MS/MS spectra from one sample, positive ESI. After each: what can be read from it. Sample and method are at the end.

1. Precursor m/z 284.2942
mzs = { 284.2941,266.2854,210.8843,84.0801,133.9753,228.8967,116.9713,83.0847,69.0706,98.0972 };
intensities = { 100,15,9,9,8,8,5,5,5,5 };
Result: Likely formula C18H37NO ([M+H]+, ion C18H38NO+). Observed at 9.3 min.

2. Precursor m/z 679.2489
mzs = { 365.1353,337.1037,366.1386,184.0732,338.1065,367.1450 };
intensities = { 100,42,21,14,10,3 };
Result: Candidate ion formulas, none certain: C40H39O10+ (96% of fragment height). Observed at 9.3 min.

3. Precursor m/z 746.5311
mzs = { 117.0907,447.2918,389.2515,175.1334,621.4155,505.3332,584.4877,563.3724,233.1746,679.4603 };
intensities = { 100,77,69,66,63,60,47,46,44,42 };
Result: Candidate ion formulas, none certain: C40H77NO9P+ (92% of fragment height). Observed at 9.4 min.

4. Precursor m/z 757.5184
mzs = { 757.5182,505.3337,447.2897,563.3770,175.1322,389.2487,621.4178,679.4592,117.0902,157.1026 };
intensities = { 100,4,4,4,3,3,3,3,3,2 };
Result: Tentative composition C42H75N2NaO6P+. Another ion of the same compound would help confirm this. (p = 0.85). Observed at 9.4 min.
Assigned peaks: 117.0902: C6H13O2+; 157.1026: C12H13+; 175.1322: C9H19O3+; 757.5182: C42H75N2NaO6P+ (precursor)

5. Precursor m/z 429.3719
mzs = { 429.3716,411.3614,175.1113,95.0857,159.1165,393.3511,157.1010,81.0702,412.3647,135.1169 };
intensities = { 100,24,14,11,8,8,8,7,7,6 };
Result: Tentatively CCC(CCC(C)C1CCC2C3C(=O)C=C4CC(O)CCC4(C)C3CCC12C)C(C)C or a related isomer (C29H48O2, [M+H]+). Likely class: Steroids and steroid derivatives. (p = 0.51). Observed at 9.4 min.
Structure candidates for C29H48O2 [M+H]+, most likely first: CCC(CCC(C)C1CCC2C3C(=O)C=C4CC(O)CCC4(C)C3CCC12C)C(C)C, p=24%; 6alpha-hydroxystigmast-4-en-3-one, CCC(CCC(C)C1CCC2C3CC(O)C4=CC(=O)CCC4(C)C3CCC12C)C(C)C, p=10%; CCC(CCC(C)C1CCC2C3C(C=O)=C4CC(O)CCC4(C)C3CCC12C)C(C)C, p=5%; none of these, p=61%
Assigned peaks: 81.0702: C6H9+; 95.0857: C7H11+; 135.1169: C10H15+; 157.1010: C12H13+; 159.1165: C12H15+; 175.1113: C12H15O+; 393.3511: C29H45+ loss of 2 H2O; 411.3614: C29H47O+ loss of H2O; 429.3716: C29H49O2+ (precursor)

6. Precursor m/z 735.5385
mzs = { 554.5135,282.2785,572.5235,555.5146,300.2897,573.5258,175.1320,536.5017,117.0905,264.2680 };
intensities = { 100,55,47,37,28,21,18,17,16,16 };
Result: Tentative composition C42H76N2O6P+. This scan alone may not settle the call. (p = 0.84). Observed at 9.4 min.
Assigned peaks: 117.0905: C6H13O2+; 175.1320: C9H19O3+; 264.2680: C18H34N+; 282.2785: C18H36NO+; 300.2897: C18H38NO2+; 536.5017: C34H66NO3+ loss of C8H10NO3P

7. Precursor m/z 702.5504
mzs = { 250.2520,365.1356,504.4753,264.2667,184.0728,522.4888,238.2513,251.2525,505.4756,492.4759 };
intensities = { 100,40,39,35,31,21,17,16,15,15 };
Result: Losses from the precursor: C6H12O6 to 522.4888. Observed at 9.5 min.

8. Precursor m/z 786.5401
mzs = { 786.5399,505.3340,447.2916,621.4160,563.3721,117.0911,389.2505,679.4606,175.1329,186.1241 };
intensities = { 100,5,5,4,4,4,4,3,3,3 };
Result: Tentative composition C44H78NNaO7P+. Another ion of the same compound would help confirm this. (p = 0.79). Observed at 9.6 min.
Assigned peaks: 117.0911: C6H13O2+; 175.1329: C9H19O3+; 186.1241: C11H17NNa+; 786.5399: C44H78NNaO7P+ (precursor)

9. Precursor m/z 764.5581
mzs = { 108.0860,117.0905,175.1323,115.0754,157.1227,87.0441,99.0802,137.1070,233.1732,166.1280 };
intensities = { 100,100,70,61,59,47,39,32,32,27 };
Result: Tentative composition C44H79NO7P+. This scan alone may not settle the call. (p = 0.74). Observed at 9.6 min.
Assigned peaks: 87.0441: C4H7O2+; 99.0802: C6H11O+; 115.0754: C6H11O2+; 117.0905: C6H13O2+; 157.1227: C9H17O2+; 175.1323: C9H19O3+; 233.1732: C12H25O4+

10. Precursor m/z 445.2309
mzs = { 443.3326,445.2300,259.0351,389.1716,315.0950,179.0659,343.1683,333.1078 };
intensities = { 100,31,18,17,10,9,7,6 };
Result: Tentative composition C20H39NaO7P+. Much of the strong signal is not assigned to this ion. Observed at 9.7 min.

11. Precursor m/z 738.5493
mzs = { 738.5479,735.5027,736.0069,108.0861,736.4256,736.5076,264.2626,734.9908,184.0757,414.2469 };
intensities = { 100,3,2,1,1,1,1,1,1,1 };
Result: Ion formula C40H77NNaO9+; adduct and structure open. Another ion of the same compound would help confirm this. Observed at 9.8 min.

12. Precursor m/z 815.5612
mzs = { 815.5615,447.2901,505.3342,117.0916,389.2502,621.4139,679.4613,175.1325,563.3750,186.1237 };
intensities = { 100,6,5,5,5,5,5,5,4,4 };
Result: Tentative composition C46H81NaO8P+. Another ion of the same compound would help confirm this. (p = 0.70). Observed at 9.8 min.
Assigned peaks: 117.0916: C6H13O2+; 175.1325: C9H19O3+; 815.5615: C46H81NaO8P+ (precursor)

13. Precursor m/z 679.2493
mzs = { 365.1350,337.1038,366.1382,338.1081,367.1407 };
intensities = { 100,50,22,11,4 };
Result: Candidate ion formulas, none certain: C40H39O10+ (100% of fragment height). Observed at 9.9 min.

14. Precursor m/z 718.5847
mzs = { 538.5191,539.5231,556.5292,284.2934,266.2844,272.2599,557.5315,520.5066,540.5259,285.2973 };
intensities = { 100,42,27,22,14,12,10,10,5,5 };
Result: A weak lead: HexCer 34:0;O3, C40H79NO9, [M+H]+. (p = 0.57). Observed at 10.0 min.
Assigned peaks: 266.2844: C18H36N+; 272.2599: C16H34NO2+; 284.2934: C18H38NO+; 520.5066: C34H66NO2+ loss of C6H14O7; 538.5191: C34H68NO3+ loss of C6H12O6; 556.5292: C34H70NO4+ loss of C6H10O5

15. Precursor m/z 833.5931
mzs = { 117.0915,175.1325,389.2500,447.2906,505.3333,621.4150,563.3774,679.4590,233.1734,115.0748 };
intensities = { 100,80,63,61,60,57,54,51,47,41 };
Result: Unassigned. Observed at 10.0 min.

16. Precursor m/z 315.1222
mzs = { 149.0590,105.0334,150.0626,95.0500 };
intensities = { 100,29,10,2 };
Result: Likely Diethylene glycol dibenzoate, O=C(OCCOCCOC(=O)c1ccccc1)c1ccccc1 or a close isomer (C18H18O5, [M+H]+). (p = 0.89). Observed at 10.1 min.
Structure candidates for C18H18O5 [M+H]+, most likely first: Diethylene glycol dibenzoate, O=C(OCCOCCOC(=O)c1ccccc1)c1ccccc1, p=42%; none of these, p=58%
Assigned peaks: 105.0334: C7H5O+; 149.0590: C9H9O2+ loss of C9H10O3

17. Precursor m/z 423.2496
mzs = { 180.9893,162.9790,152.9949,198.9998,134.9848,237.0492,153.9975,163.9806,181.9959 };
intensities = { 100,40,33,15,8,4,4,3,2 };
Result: Likely formula C20H39O7P ([M+H]+, ion C20H40O7P+). This scan alone may not settle the call. (p = 0.85). Observed at 10.3 min.
Structure candidates for C20H39O7P [M+H]+, most likely first: dibutyl 2-dibutoxyphosphorylbutanedioate, CCCCOC(=O)CC(C(=O)OCCCC)P(=O)(OCCCC)OCCCC, p=30%; (1,4-dioctoxy-1,4-dioxobutan-2-yl)phosphonic acid, CCCCCCCCOC(=O)CC(C(=O)OCCCCCCCC)P(=O)(O)O, p=11%; none of these, p=59%
Assigned peaks: 134.9848: C3H4O4P+; 152.9949: C3H6O5P+; 162.9790: C4H4O5P+; 180.9893: C4H6O6P+; 198.9998: C4H8O7P+; 237.0492: C8H14O6P+ loss of C12H26O

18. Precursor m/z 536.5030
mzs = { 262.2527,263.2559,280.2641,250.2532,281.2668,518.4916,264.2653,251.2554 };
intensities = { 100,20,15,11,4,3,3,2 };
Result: A weak lead: Cer 34:2;O2, C34H65NO3, [M+H]+. (p = 0.54). Observed at 10.3 min.
Assigned peaks: 250.2532: C17H32N+; 262.2527: C18H32N+; 280.2641: C18H34NO+

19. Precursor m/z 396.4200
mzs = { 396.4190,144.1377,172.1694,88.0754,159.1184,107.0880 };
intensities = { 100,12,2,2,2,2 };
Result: Tentatively N-octadecyloctanamide, CCCCCCCCCCCCCCCCCCNC(=O)CCCCCCC or a related isomer (C26H53NO, [M+H]+). Likely class: Fatty Acyls. (p = 0.58). Observed at 10.4 min.
Structure candidates for C26H53NO [M+H]+, most likely first: N-octadecyloctanamide, CCCCCCCCCCCCCCCCCCNC(=O)CCCCCCC, p=58%; none of these, p=42%
Assigned peaks: 88.0754: C4H10NO+; 144.1377: C8H18NO+; 172.1694: C10H22NO+; 396.4190: C26H54NO+ (precursor)

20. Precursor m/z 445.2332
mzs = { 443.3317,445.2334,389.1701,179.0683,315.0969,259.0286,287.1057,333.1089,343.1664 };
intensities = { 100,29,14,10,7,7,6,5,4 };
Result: Tentative composition C20H39NaO7P+. Much of the strong signal is not assigned to this ion. Observed at 10.8 min.

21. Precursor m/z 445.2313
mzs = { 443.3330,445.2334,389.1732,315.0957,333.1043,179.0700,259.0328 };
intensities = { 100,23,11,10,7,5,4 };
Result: Tentative composition C20H39NaO7P+. Much of the strong signal is not assigned to this ion. Observed at 10.9 min.

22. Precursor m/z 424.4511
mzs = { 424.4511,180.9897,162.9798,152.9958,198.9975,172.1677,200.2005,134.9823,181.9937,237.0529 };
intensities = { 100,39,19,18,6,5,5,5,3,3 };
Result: Tentative composition C28H58NO+. This scan alone may not settle the call. Observed at 10.9 min.

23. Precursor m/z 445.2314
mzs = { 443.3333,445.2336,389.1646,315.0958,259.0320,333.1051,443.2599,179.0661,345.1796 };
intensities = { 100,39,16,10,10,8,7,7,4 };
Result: Tentative composition C20H39NaO7P+. Much of the strong signal is not assigned to this ion. Observed at 11.0 min.

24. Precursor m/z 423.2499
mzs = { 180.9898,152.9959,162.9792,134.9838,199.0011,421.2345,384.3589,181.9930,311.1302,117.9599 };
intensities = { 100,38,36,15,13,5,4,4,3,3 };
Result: [M+H]+ of C20H39O7P; best candidate, uncertain: dibutyl 2-dibutoxyphosphorylbutanedioate, CCCCOC(=O)CC(C(=O)OCCCC)P(=O)(OCCCC)OCCCC. This scan alone may not settle the call. (p = 0.58). Observed at 11.0 min.
Structure candidates for C20H39O7P [M+H]+, most likely first: dibutyl 2-dibutoxyphosphorylbutanedioate, CCCCOC(=O)CC(C(=O)OCCCC)P(=O)(OCCCC)OCCCC, p=58%; none of these, p=42%
Assigned peaks: 134.9838: C3H4O4P+; 152.9959: C3H6O5P+; 162.9792: C4H4O5P+; 180.9898: C4H6O6P+

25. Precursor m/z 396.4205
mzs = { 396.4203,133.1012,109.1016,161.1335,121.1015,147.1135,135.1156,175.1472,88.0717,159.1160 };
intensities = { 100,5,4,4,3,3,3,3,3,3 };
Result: Tentative composition C26H54NO+. Observed at 11.0 min.

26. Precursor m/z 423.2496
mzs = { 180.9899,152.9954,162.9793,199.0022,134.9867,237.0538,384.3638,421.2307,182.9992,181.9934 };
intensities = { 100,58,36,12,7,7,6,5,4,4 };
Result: [M+H]+ of C20H39O7P; best candidate, uncertain: dibutyl 2-dibutoxyphosphorylbutanedioate, CCCCOC(=O)CC(C(=O)OCCCC)P(=O)(OCCCC)OCCCC. This scan alone may not settle the call. (p = 0.58). Observed at 11.0 min.
Structure candidates for C20H39O7P [M+H]+, most likely first: dibutyl 2-dibutoxyphosphorylbutanedioate, CCCCOC(=O)CC(C(=O)OCCCC)P(=O)(OCCCC)OCCCC, p=58%; none of these, p=42%
Assigned peaks: 152.9954: C3H6O5P+; 162.9793: C4H4O5P+; 180.9899: C4H6O6P+; 237.0538: C8H14O6P+ loss of C12H26O

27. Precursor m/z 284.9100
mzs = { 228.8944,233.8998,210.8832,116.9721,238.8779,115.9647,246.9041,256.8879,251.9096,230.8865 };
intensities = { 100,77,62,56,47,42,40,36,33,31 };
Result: Reads as inorganic or metal-containing ion. (p = 0.80). Observed at 11.1 min.

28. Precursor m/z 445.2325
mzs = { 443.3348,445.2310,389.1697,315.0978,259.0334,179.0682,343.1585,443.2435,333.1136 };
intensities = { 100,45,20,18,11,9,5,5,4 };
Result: Tentative composition C20H39NaO7P+. Observed at 11.3 min.

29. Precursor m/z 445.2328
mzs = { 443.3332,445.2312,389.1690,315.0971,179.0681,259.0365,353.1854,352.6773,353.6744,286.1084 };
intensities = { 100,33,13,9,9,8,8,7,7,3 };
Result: Tentative composition C20H39NaO7P+. Much of the strong signal is not assigned to this ion. Observed at 11.3 min.

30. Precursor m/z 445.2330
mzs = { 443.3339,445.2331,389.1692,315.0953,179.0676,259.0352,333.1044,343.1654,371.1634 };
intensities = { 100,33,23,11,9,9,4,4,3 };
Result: Tentative composition C20H39NaO7P+. Much of the strong signal is not assigned to this ion. Observed at 11.5 min.

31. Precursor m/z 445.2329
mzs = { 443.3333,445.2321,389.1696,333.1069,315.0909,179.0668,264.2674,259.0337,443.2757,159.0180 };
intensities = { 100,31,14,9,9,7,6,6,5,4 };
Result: Tentative composition C20H39NaO7P+. Much of the strong signal is not assigned to this ion. Observed at 11.6 min.

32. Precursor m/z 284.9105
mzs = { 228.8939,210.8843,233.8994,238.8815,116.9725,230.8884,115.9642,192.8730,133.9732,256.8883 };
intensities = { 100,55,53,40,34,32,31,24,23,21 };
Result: Reads as inorganic or metal-containing ion. (p = 0.80). Observed at 11.7 min.

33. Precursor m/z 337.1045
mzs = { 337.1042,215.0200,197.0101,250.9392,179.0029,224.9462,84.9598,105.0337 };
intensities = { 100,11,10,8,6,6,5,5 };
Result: Tentative composition C18H18NaO5+. This scan alone may not settle the call. Observed at 12.3 min.

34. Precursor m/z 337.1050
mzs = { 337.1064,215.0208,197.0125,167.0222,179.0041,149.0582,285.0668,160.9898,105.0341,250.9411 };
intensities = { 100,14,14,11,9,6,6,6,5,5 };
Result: Tentative composition C18H18NaO5+. This scan alone may not settle the call. Observed at 12.3 min.

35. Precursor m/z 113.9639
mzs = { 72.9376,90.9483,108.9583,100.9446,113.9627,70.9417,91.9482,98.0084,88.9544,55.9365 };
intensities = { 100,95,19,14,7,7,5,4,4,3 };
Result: Reads as inorganic or metal-containing ion. (p = 0.80). Observed at 12.4 min.

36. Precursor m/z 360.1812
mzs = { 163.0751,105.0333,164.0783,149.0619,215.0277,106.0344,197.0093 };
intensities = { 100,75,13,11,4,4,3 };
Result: [M+NH4]+ of C20H22O5; best candidate, uncertain: Di(propylene glycol) dibenzoate, CC(COCC(C)OC(=O)c1ccccc1)OC(=O)c1ccccc1. Likely class: Benzene and substituted derivatives. (p = 0.63). Observed at 12.5 min.
Structure candidates for C20H22O5 [M+NH4]+, most likely first: Di(propylene glycol) dibenzoate, CC(COCC(C)OC(=O)c1ccccc1)OC(=O)c1ccccc1, p=63%; 2-(2-benzoyloxypropoxy)propyl benzoate, CC(COC(=O)c1ccccc1)OCC(C)OC(=O)c1ccccc1, p=14%; 2-(1-benzoyloxypropan-2-yloxy)propyl benzoate, CC(COC(=O)c1ccccc1)OC(C)COC(=O)c1ccccc1, p=6%; 3-(3-benzoyloxypropoxy)propyl benzoate, O=C(OCCCOCCCOC(=O)c1ccccc1)c1ccccc1, p=4%; none of these, p=13%
Assigned peaks: 105.0333: C7H5O+; 163.0751: C10H11O2+ loss of C10H15NO3

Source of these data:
Sample origin: Homo sapiens
Instrument: maXis
Preparation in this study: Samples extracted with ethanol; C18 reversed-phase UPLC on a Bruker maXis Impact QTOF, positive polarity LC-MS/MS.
Method: C18 RP-UPLC maXis Impact positive mode
Clinical group: healthy late preterm infant
Material: feces
